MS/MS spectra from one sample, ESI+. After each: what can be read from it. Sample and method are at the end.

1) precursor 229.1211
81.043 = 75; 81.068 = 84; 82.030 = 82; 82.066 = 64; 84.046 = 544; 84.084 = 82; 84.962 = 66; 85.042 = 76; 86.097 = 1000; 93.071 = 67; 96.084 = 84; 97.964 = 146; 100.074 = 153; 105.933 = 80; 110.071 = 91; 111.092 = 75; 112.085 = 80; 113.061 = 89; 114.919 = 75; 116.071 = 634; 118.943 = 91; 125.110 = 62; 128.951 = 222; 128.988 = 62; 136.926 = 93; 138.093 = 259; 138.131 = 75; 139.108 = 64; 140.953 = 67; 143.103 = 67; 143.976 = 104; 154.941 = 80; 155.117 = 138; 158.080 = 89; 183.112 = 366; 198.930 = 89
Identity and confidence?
Small ions: 111.092 C6H11N2+, 86.097 C5H12N+, 84.046 C4H6NO+, 82.066 C5H8N+, 82.030 C4H4NO+. RT = 128 s

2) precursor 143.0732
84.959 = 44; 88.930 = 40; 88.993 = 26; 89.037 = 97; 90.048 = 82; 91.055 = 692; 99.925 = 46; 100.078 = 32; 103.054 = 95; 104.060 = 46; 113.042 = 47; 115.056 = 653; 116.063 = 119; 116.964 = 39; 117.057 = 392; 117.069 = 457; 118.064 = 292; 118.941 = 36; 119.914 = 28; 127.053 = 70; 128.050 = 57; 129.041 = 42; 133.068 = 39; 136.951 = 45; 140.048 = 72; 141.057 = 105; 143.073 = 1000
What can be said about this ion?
Losses from the precursor: HCN to 116.063. Small ions: 128.050 C9H6N+, 103.054 C8H7+. RT = 125 s

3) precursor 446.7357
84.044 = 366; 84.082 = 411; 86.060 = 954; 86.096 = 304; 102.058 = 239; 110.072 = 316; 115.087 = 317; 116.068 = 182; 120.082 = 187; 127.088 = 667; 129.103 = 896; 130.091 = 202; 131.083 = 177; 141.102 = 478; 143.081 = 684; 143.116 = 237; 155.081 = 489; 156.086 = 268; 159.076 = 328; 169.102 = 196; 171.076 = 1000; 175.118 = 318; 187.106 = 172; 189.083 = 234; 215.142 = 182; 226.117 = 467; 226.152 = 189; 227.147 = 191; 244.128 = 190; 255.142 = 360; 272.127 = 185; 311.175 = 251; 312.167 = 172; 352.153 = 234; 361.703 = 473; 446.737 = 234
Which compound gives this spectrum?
Small ions: 171.076 C7H11N2O3+, 169.102 C13H13+, 159.076 C6H11N2O3+, 129.103 C6H13N2O+, 127.088 C6H11N2O+, 120.082 C8H10N+, 115.087 C5H11N2O+, 86.060 C4H8NO+, 84.082 C5H10N+, 84.044 C4H6NO+. RT = 136 s

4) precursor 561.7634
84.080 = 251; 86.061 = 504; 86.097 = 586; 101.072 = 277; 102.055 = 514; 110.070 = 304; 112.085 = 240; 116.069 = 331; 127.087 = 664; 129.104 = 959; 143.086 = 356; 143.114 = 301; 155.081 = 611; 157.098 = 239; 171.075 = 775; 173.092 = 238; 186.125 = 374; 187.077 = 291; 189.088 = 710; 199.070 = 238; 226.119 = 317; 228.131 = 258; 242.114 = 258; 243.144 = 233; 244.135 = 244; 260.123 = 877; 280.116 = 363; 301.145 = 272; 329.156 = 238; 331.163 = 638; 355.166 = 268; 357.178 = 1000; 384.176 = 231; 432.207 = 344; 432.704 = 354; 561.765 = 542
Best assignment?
Small ions: 143.086 C11H11+, 102.055 C4H8NO2+, 101.072 C4H9N2O+, 86.097 C5H12N+, 86.061 C4H8NO+, 84.080 C5H10N+. RT = 137 s

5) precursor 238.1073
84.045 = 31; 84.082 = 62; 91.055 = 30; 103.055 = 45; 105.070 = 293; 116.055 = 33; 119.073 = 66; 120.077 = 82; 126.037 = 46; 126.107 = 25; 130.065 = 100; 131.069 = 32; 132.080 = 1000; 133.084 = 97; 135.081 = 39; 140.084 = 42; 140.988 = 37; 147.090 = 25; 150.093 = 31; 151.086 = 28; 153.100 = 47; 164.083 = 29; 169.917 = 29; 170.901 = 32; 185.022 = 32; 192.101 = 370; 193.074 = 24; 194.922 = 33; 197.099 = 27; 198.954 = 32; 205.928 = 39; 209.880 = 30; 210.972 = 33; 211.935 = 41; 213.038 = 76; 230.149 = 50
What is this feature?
The ion is C12H16NO4+. This scan alone may not settle the call. RT = 129 s

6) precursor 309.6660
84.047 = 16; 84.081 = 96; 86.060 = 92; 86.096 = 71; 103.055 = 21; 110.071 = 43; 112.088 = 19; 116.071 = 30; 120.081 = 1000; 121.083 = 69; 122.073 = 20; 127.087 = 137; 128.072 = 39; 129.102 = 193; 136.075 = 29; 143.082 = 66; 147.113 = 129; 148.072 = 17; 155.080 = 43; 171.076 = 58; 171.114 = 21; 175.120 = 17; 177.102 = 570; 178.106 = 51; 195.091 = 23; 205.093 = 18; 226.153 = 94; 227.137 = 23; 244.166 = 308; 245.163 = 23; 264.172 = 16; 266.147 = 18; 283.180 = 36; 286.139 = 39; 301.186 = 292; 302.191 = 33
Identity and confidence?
Small ions: 86.096 C5H12N+, 86.060 C4H8NO+, 84.081 C5H10N+. RT = 137 s

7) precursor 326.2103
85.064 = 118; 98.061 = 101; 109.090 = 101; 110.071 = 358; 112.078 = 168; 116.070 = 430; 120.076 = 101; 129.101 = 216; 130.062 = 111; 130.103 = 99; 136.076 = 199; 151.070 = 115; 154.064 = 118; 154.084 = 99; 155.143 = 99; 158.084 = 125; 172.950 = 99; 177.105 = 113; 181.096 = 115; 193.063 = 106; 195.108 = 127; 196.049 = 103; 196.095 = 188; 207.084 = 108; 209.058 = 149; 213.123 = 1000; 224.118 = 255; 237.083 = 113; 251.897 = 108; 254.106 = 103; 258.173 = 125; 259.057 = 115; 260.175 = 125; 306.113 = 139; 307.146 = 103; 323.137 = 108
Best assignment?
Best ion formula, uncertain: C21H28NO2+. This scan alone may not settle the call. Much of the strong signal is not assigned to this ion. RT = 130 s

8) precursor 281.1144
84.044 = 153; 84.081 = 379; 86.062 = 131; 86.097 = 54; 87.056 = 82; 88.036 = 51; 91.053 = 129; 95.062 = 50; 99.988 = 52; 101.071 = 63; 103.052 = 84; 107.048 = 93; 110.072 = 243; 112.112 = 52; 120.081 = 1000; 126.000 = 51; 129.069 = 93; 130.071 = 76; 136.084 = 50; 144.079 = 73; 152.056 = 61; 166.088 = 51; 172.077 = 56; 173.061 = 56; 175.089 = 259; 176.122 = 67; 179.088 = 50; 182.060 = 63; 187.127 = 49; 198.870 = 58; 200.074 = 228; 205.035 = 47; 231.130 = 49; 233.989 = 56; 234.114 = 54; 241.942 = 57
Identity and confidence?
Tentatively Asp-Phe, NC(CC(=O)O)C(=O)NC(Cc1ccccc1)C(=O)O or a related isomer (C13H16N2O5, [M+H]+). Likely class: Carboxylic acids and derivatives. RT = 131 s.
Peak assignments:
  182.060 C12H8NO+ (CH9NO4 lost)
  173.061 C11H9O2+ (C2H8N2O3 lost)
  172.077 C11H10NO+ (C2H7NO4 lost)
  152.056 C4H10NO5+ (C9H7N lost)
  129.069 C10H9+ (C3H8N2O5 lost)
  120.081 C8H10N+ (C5H7NO5 lost)
  112.112 C7H14N+ (C6H3NO5 lost)
  101.071 C4H9N2O+ (C9H8O4 lost)
  91.053 C7H7+ (C6H10N2O5 lost)
  87.056 C3H7N2O+ (C10H10O4 lost)
  86.097 C5H12N+ (C8H5NO5 lost)
  84.081 C5H10N+ (C8H7NO5 lost)
  84.044 C4H6NO+ (C9H11NO4 lost)
Ranked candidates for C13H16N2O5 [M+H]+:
  0.58 Asp-Phe, NC(CC(=O)O)C(=O)NC(Cc1ccccc1)C(=O)O
  0.21 H-phe-asp-oh, NC(Cc1ccccc1)C(=O)NC(CC(=O)O)C(=O)O
  0.21 none of these

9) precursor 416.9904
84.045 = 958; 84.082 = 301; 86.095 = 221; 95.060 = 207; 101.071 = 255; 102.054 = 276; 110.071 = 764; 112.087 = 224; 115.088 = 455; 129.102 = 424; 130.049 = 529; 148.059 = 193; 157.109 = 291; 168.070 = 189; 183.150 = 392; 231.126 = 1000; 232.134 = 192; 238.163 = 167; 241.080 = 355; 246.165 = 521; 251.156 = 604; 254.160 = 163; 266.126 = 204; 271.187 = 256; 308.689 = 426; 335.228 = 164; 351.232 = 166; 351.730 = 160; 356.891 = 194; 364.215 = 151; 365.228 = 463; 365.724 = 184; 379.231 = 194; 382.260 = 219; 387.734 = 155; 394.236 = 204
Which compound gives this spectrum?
Small ions: 115.088 C5H11N2O+, 112.087 C5H10N3+, 110.071 C5H8N3+, 101.071 C4H9N2O+, 84.045 C4H6NO+. RT = 132 s

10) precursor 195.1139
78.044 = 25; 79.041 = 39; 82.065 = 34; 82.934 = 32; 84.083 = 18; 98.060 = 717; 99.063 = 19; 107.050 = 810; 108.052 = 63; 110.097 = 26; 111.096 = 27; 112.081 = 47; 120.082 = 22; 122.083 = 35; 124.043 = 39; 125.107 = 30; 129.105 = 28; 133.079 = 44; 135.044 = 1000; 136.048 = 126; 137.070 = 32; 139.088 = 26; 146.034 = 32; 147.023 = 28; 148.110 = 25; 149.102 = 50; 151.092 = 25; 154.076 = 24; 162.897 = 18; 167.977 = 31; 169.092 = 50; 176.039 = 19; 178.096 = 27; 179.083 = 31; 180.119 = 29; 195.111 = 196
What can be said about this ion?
The ion is C10H15N2O2+. This scan alone may not settle the call. RT = 134 s.
Peak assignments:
  195.111 C10H15N2O2+ precursor
  135.044 C8H7O2+ (C2H8N2 lost)
  107.050 C7H7O+ (C3H8N2O lost)
  98.060 C5H8NO+ (C5H7NO lost)

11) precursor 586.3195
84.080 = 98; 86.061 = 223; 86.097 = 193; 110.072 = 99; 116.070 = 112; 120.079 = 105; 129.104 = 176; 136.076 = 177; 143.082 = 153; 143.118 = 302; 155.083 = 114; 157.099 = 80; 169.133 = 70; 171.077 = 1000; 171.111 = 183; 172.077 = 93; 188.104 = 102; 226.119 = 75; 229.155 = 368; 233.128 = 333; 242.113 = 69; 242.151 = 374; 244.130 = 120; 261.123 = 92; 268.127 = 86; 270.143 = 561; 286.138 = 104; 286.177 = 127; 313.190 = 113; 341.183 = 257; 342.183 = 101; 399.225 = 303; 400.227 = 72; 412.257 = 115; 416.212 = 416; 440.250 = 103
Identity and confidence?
Likely formula C25H43N7O9 ([M+H]+, ion C25H44N7O9+). RT = 144 s.
Peak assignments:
  416.212 C12H30N7O9+ (C13H14 lost)
  399.225 C18H31N4O6+ (C7H13N3O3 lost)
  261.123 C14H17N2O3+
  242.151 C11H20N3O3+
  233.128 C13H17N2O2+
  229.155 C11H21N2O3+
  226.119 C10H16N3O3+
  188.104 C7H14N3O3+
  171.077 C7H11N2O3+
  155.083 C7H11N2O2+
  143.118 C7H15N2O+
  143.082 C6H11N2O2+
  136.076 C8H10NO+
  129.104 C6H13N2O+
  110.072 C5H8N3+
  86.097 C5H12N+

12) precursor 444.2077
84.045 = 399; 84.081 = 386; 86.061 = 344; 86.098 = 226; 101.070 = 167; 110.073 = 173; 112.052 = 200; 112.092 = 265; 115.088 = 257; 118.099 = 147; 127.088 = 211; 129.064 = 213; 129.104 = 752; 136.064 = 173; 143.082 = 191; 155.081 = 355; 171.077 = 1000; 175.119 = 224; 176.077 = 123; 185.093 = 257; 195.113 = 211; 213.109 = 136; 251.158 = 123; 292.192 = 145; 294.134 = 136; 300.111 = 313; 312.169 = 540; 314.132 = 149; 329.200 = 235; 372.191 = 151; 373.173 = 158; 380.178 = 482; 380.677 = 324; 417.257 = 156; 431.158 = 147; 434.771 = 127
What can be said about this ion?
Small ions: 171.077 C7H11N2O3+, 143.082 C6H11N2O2+, 86.061 C4H8NO+, 84.081 C5H10N+, 84.045 C4H6NO+. RT = 132 s

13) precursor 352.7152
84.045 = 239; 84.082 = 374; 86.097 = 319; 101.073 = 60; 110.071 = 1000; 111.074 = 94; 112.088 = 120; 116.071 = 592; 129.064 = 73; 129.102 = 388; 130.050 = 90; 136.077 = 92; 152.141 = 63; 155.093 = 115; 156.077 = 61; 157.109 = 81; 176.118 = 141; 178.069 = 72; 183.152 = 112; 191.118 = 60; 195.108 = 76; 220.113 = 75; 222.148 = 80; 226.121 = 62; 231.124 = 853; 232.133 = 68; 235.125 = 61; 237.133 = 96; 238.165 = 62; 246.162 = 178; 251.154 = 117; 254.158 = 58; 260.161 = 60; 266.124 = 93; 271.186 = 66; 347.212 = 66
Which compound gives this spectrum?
Small ions: 130.050 C5H8NO3+, 116.071 C5H10NO2+, 110.071 C5H8N3+, 86.097 C5H12N+, 84.082 C5H10N+, 84.045 C4H6NO+. RT = 132 s

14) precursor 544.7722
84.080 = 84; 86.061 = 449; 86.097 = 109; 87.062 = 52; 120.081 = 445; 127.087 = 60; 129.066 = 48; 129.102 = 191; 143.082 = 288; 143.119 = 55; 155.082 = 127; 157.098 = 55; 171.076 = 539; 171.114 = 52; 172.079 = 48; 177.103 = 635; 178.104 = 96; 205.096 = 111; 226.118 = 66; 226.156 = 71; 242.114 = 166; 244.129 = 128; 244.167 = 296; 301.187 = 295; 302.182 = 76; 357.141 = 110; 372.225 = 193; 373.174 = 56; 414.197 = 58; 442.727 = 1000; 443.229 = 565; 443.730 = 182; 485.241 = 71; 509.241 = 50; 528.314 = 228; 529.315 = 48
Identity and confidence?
Small ions: 171.076 C7H11N2O3+, 143.119 C7H15N2O+, 127.087 C6H11N2O+, 120.081 C8H10N+, 86.097 C5H12N+, 86.061 C4H8NO+, 84.080 C5H10N+. RT = 141 s

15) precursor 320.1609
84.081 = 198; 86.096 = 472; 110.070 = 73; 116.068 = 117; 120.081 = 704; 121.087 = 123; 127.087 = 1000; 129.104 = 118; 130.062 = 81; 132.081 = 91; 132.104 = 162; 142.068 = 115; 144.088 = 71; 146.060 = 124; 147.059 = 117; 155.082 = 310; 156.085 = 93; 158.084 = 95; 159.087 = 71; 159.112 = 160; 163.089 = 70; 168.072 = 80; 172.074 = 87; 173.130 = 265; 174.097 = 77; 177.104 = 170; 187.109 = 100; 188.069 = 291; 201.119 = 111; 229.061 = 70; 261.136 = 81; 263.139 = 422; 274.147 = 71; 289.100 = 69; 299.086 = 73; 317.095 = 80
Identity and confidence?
Likely formula C16H21N3O4 ([M+H]+, ion C16H22N3O4+). RT = 146 s.
Peak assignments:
  263.139 C14H19N2O3+ (C2H3NO lost)
  173.130 C8H17N2O2+ (C8H5NO2 lost)
  155.082 C7H11N2O2+ (C9H11NO2 lost)
  146.060 C9H8NO+ (C7H14N2O3 lost)
  132.081 C9H10N+ (C7H12N2O4 lost)
  130.062 C4H8N3O2+ (C12H14O2 lost)
  127.087 C6H11N2O+ (C10H11NO3 lost)
  120.081 C8H10N+
  86.096 C5H12N+
  84.081 C5H10N+

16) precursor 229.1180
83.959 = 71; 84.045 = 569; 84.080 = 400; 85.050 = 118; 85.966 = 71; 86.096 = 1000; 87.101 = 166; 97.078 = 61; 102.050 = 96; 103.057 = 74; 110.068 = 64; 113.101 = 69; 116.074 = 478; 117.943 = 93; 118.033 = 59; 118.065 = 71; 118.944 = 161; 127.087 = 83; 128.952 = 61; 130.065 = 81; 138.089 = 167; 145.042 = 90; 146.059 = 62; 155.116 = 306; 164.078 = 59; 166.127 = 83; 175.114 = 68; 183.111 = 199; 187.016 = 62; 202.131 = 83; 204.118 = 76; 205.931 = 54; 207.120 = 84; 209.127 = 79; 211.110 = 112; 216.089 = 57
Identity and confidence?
Best ion formula, uncertain: C10H17N2O4+. Likely class: Carboxylic acids and derivatives. RT = 127 s.
Peak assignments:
  130.065 C9H8N+ (CH9NO4 lost)
  127.087 C6H11N2O+ (C4H6O3 lost)
  118.065 C8H8N+ (C2H9NO4 lost)
  86.096 C5H12N+ (C5H5NO4 lost)
  84.080 C5H10N+ (C5H7NO4 lost)
  84.045 C4H6NO+ (C6H11NO3 lost)

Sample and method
Organism: Prevotella amnii
Acquired on: maXis
Preparation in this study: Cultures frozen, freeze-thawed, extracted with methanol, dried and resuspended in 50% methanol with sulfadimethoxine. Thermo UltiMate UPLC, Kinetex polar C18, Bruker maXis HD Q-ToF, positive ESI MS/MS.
Time: 72 h anaerobic incubation
Material: bacterial culture
Medium: fecal culture medium with bile salts
Extract: methanol
Strain: Prevotella amnii CRIS 21A_A
Method: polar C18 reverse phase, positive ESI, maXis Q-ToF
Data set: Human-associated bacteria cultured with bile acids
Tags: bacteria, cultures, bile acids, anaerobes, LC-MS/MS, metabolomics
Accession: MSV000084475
